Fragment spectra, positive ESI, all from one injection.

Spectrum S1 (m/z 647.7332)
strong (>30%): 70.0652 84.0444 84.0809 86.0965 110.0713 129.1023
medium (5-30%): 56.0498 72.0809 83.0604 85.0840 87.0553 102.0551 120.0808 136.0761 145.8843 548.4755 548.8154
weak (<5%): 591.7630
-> By mass alone: 136.0761 C8H10NO+, 129.1023 C6H13N2O+, 120.0808 C8H10N+, 110.0713 C5H8N3+, 102.0551 C4H8NO2+, 87.0553 C3H7N2O+, 86.0965 C5H12N+, 84.0809 C5H10N+, 84.0444 C4H6NO+, 83.0604 C4H7N2+, 72.0809 C4H10N+, 70.0652 C4H8N+, 56.0498 C3H6N+. Retention 6.2 min.

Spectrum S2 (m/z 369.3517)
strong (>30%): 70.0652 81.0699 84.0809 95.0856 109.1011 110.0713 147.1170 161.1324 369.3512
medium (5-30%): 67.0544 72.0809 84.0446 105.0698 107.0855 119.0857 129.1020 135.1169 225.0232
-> By mass alone: 161.1324 C12H17+, 147.1170 C11H15+, 135.1169 C10H15+, 129.1020 C6H13N2O+, 119.0857 C9H11+, 110.0713 C5H8N3+, 109.1011 C8H13+, 107.0855 C8H11+, 105.0698 C8H9+, 95.0856 C7H11+, 84.0809 C5H10N+, 84.0446 C4H6NO+, 81.0699 C6H9+, 72.0809 C4H10N+, 70.0652 C4H8N+, 67.0544 C5H7+. Retention 2.3 min.

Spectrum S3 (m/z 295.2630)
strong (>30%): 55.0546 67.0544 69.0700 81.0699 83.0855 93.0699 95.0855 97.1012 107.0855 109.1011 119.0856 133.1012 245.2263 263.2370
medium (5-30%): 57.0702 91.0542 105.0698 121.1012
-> Tentatively the lipid FA 18:1;O methyl ester (C19H36O3, [M+H-H2O]+). Retention 7.5 min.
Peaks:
- 263.2370 C18H31O+ loss of CH4O
- 245.2263 C18H29+ loss of CH6O2
- 133.1012 C10H13+
- 121.1012 C9H13+
- 119.0856 C9H11+
- 109.1011 C8H13+
- 107.0855 C8H11+
- 105.0698 C8H9+
- 97.1012 C7H13+
- 95.0855 C7H11+
- 93.0699 C7H9+
- 91.0542 C7H7+
- 83.0855 C6H11+
- 81.0699 C6H9+
- 69.0700 C5H9+
- 67.0544 C5H7+
- 57.0702 C4H9+
- 55.0546 C4H7+

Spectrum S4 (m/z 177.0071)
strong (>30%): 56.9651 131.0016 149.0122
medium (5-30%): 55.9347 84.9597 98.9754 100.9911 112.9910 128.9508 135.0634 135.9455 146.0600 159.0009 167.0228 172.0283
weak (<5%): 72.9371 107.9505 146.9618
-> Reads as inorganic or metal-containing ion. Retention 2.3 min.

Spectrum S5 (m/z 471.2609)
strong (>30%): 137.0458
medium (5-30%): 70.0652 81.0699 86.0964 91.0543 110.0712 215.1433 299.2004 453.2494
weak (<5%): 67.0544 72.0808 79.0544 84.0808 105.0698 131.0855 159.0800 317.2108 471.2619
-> Neutral losses: H2O to 453.2494. By mass alone: 137.0458 C5H5N4O+, 110.0712 C5H8N3+, 91.0543 C7H7+, 86.0964 C5H12N+, 81.0699 C6H9+, 70.0652 C4H8N+. Tentative formulas, best first: C25H35N4O5+ (100% of fragment height). Retention 2.7 min.

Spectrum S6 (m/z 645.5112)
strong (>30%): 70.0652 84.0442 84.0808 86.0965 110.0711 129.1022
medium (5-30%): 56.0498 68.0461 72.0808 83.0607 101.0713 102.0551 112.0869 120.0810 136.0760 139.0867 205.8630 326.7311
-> By mass alone: 139.0867 C7H11N2O+, 136.0760 C8H10NO+, 129.1022 C6H13N2O+, 120.0810 C8H10N+, 112.0869 C5H10N3+, 110.0711 C5H8N3+, 102.0551 C4H8NO2+, 101.0713 C4H9N2O+, 86.0965 C5H12N+, 84.0808 C5H10N+, 84.0442 C4H6NO+, 83.0607 C4H7N2+, 72.0808 C4H10N+, 70.0652 C4H8N+, 56.0498 C3H6N+. Retention 6.0 min.

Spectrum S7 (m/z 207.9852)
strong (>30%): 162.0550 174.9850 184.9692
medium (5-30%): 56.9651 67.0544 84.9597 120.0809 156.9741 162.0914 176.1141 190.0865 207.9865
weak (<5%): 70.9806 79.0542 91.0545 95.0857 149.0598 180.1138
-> No annotation. Retention 6.9 min.

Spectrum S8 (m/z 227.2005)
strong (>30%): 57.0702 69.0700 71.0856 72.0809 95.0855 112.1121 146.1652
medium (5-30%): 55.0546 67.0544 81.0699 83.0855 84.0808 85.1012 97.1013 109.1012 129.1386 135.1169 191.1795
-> Neutral losses: 2 H2O to 191.1795. By mass alone: 109.1012 C8H13+, 97.1013 C7H13+, 95.0855 C7H11+, 85.1012 C6H13+, 83.0855 C6H11+, 81.0699 C6H9+, 71.0856 C5H11+, 69.0700 C5H9+, 67.0544 C5H7+, 57.0702 C4H9+, 55.0546 C4H7+. Retention 2.9 min.

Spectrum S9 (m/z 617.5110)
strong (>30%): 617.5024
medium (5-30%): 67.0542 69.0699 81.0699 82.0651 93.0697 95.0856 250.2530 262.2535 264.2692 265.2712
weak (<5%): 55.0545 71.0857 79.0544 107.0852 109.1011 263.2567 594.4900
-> By mass alone: 109.1011 C8H13+, 107.0852 C8H11+, 95.0856 C7H11+, 93.0697 C7H9+, 82.0651 C5H8N+, 81.0699 C6H9+, 79.0544 C6H7+, 71.0857 C5H11+, 69.0699 C5H9+, 67.0542 C5H7+, 55.0545 C4H7+. Retention 4.7 min.

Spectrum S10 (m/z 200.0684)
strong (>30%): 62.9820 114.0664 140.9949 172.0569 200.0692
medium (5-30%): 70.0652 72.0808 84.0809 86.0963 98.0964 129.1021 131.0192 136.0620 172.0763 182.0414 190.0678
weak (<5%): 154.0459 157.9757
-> Ion formula C7H15KNO3+; adduct and structure open. Another ion of the same compound would help confirm this. Retention 0.3 min.

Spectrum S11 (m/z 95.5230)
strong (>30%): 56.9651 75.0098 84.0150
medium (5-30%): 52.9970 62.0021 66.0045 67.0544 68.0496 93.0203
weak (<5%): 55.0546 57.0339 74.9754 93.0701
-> No confident match or formula. Retention 1.3 min.

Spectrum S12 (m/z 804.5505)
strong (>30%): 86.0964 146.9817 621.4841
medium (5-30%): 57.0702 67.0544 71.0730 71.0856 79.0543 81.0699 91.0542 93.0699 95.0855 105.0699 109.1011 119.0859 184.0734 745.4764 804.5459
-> Tentatively the lipid PC 36:4 (C44H80NO8P, [M+Na]+). Retention 5.0 min.
Peaks:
- 804.5459 precursor
- 745.4764 C41H71NaO8P+ loss of C3H9N
- 146.9817 C2H5NaO4P+
- 119.0859 C9H11+
- 109.1011 C8H13+
- 105.0699 C8H9+
- 95.0855 C7H11+
- 93.0699 C7H9+
- 91.0542 C7H7+
- 86.0964 C5H12N+
- 81.0699 C6H9+
- 79.0543 C6H7+
- 71.0856 C5H11+
- 67.0544 C5H7+
- 57.0702 C4H9+

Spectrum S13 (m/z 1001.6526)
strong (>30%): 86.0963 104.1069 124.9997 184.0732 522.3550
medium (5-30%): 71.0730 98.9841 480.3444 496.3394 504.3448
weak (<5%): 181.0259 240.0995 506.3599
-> By mass alone: 104.1069 C5H14NO+, 86.0963 C5H12N+. Retention 3.0 min.

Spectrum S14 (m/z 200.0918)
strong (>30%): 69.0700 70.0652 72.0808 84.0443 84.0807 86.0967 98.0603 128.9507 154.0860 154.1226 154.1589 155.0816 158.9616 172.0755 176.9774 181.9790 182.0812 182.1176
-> Ion formula C9H14NO4+; adduct and structure open. Retention 0.9 min.
Peaks:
- 182.0812 C9H12NO3+ loss of H2O
- 154.0860 C8H12NO2+ loss of CH2O2
- 98.0603 C5H8NO+
- 86.0967 C5H12N+
- 84.0807 C5H10N+
- 84.0443 C4H6NO+
- 72.0808 C4H10N+
- 70.0652 C4H8N+
- 69.0700 C5H9+

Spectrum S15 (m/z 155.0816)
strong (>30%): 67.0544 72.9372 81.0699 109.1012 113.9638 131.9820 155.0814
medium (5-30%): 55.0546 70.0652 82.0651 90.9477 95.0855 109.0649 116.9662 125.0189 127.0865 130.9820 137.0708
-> Best ion formula, uncertain: C7H11N2O2+. Retention 0.6 min.

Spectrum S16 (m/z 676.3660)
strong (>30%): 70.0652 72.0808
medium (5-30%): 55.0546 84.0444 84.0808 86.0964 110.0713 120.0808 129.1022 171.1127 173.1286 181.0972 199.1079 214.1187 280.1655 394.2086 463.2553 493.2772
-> Likely formula C32H49N7O9 ([M+H]+, ion C32H50N7O9+). Class: Carboxylic acids and derivatives. Retention 2.5 min.
Peaks:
- 493.2772 C23H37N6O6+
- 463.2553 C23H35N4O6+
- 280.1655 C14H22N3O3+
- 214.1187 C9H16N3O3+
- 199.1079 C9H15N2O3+
- 181.0972 C9H13N2O2+
- 173.1286 C8H17N2O2+
- 171.1127 C8H15N2O2+
- 129.1022 C6H13N2O+
- 120.0808 C8H10N+
- 110.0713 C5H8N3+
- 86.0964 C5H12N+
- 84.0808 C5H10N+
- 84.0444 C4H6NO+
- 72.0808 C4H10N+
- 70.0652 C4H8N+
- 55.0546 C4H7+

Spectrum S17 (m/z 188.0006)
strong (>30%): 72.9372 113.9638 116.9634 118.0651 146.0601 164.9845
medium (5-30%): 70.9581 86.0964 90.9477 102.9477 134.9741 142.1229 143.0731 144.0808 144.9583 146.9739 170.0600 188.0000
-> Likely iron adduct ion: FeC5H10NO3+. Retention 2.3 min.

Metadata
Organism or sample type: Mus musculus
Acquired on: Q Exactive
Preparation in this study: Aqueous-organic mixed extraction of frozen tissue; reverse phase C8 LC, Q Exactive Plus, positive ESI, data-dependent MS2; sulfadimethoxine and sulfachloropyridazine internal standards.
Run details: health: healthy; setting: 2.5 cm from anus; time: 12 days post infection; material: large intestine tissue; method: reverse phase C8, positive ESI, Q Exactive Plus, ddMS2; treatment: uninfected control
Data set: Mice GIMap Large-Intestine Positive
